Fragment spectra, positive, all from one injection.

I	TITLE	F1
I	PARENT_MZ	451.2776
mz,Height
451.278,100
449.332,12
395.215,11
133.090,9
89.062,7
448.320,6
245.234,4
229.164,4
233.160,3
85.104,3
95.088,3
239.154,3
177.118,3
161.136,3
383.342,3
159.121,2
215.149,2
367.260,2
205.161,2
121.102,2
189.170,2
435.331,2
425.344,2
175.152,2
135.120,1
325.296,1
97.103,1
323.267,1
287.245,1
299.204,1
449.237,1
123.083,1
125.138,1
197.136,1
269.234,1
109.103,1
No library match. No confident formula. Mass differences fit C4H8 to 395.215. Fragments with one fitting formula: 121.102 C9H13+, 97.103 C7H13+. RT = 471 s

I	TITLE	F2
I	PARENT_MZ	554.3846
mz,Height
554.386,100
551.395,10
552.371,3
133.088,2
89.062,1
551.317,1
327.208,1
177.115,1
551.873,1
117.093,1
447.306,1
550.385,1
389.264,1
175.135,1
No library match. No confident formula. Fragments with one fitting formula: 117.093 C6H13O2+, 89.062 C4H9O2+. RT = 475 s

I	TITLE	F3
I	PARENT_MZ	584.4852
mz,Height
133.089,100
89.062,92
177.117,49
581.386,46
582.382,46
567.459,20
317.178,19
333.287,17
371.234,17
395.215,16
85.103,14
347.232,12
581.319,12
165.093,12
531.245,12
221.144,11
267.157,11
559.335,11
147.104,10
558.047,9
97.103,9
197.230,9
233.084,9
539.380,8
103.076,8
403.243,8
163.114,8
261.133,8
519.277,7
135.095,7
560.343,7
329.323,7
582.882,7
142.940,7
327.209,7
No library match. No confident formula. Mass differences fit NH3 to 567.459. Fragments with one fitting formula: 97.103 C7H13+. RT = 481 s

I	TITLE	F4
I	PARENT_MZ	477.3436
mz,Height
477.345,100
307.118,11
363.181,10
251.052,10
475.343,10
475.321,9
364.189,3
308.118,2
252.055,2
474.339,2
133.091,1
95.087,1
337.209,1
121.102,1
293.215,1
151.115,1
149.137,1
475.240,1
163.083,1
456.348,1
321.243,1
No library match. No confident formula. Fragments with one fitting formula: 121.102 C9H13+, 95.087 C7H11+. RT = 483 s

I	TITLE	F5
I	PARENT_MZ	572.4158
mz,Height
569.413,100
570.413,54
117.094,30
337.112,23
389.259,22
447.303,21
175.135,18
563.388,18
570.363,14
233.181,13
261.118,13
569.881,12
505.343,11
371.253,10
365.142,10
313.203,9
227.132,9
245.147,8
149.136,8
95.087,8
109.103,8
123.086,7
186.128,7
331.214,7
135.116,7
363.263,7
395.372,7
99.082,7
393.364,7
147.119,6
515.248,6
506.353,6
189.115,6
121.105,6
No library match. No confident formula. Fragments with one fitting formula: 109.103 C8H13+, 99.082 C6H11O+, 95.087 C7H11+. RT = 486 s

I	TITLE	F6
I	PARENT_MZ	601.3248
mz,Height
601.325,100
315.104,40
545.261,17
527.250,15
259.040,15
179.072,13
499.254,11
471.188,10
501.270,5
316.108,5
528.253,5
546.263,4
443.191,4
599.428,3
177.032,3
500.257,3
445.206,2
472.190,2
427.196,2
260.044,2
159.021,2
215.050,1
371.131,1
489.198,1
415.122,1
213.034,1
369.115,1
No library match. Formula candidates: C30H49O12+ (score 0.24, explains 91%). Mass differences fit C4H8 to 545.261. RT = 490 s

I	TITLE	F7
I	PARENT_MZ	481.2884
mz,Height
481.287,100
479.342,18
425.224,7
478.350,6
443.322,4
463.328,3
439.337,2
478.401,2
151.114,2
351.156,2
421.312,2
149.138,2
Tentative composition C32H37N2O2+. A better scan would help confirm this. RT = 492 s

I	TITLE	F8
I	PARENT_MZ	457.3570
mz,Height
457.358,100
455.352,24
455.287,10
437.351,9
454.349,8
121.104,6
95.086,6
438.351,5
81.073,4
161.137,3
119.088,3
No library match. No confident formula. Mass differences fit HF to 437.351. Fragments with one fitting formula: 95.086 C7H11+. RT = 499 s

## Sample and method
Organism or sample type: Homo sapiens
Instrument: impact
Sample: material: feces; method: C18 reverse phase, positive ESI, Bruker Maxis Impact; clinical group: healthy; extract: methanol-water (1:1)
Study: SEED Grants - - Fecal
